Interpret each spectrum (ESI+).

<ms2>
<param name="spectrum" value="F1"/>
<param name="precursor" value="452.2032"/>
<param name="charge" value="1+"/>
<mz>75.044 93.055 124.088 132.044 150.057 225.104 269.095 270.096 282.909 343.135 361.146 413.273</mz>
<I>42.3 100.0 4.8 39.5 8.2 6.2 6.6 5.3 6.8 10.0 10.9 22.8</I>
<label>"C3H7O2+" "C3H9O3+" "" "C8H6NO+" "" "" "" "C12H16NO6+ loss of C9H14N2O2" "" "" "C14H23N3O8+•" ""</label>
</ms2>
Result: Likely formula C21H26N2O8 ([M+NH4]+, ion C21H30N3O8+). Observed at 3.0 min.
Candidates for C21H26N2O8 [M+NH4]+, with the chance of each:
- O=C(Nc1ccc(Cc2ccc(NC(=O)OCC(O)CO)cc2)cc1)OCC(O)CO (in silico), p=0.19
- other, p=0.81

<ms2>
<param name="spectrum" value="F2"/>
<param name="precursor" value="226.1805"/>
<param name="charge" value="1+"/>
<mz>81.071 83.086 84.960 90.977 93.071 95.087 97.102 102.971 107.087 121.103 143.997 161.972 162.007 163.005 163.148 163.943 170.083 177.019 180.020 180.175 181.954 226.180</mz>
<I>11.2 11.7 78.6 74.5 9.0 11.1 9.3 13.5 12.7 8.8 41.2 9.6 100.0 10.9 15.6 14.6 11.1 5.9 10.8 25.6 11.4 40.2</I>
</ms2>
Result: Tentative composition C13H24NO2+. This scan alone may not settle the call. Much of the strong signal is not assigned to this ion. Observed at 3.8 min.

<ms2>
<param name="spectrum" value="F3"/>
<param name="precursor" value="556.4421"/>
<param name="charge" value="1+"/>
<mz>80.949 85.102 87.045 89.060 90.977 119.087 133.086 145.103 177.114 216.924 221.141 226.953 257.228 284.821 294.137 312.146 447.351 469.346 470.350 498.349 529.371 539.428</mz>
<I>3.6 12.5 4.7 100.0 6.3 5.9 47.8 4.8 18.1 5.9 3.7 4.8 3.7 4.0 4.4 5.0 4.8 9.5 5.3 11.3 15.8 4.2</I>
<label>"" "C6H13+" "C4H7O2+" "C4H9O2+" "" "" "C6H13O3+" "" "C11H15NO+•" "" "" "" "" "" "" "" "" "" "" "" "" ""</label>
</ms2>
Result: Likely formula C28H58O9 ([M+NH4]+, ion C28H62NO9+). Class: Organooxygen compounds. Observed at 5.5 min.
Candidates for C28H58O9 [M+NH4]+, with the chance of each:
- Octaethylene glycol monododecyl ether, CCCCCCCCCCCCOCCOCCOCCOCCOCCOCCOCCOCCO, p=0.47
- other, p=0.53

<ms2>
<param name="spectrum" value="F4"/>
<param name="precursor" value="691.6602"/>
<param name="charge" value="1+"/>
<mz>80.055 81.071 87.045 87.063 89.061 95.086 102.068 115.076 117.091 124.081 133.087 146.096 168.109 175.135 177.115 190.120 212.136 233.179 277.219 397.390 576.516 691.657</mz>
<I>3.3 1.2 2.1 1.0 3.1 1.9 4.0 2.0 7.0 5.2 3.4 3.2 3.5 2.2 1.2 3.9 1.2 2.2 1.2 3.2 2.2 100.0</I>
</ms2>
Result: No confident match or formula. Observed at 5.8 min.

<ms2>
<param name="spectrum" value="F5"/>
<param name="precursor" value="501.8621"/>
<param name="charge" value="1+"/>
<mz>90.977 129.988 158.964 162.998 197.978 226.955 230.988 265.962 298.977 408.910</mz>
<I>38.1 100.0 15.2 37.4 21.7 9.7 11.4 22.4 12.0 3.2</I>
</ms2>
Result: Likely inorganic or metal-containing ion. Observed at 6.7 min.

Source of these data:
Species: Zea mays with Bacillus subtilis
Acquired on: Q-Exactive
Preparation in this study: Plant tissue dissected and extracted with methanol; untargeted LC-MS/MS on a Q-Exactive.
Material: corn plant tissue
Treatment: Bacillus subtilis inoculation
Extract: methanol
Data set: Corn-Bacillus Interaction V
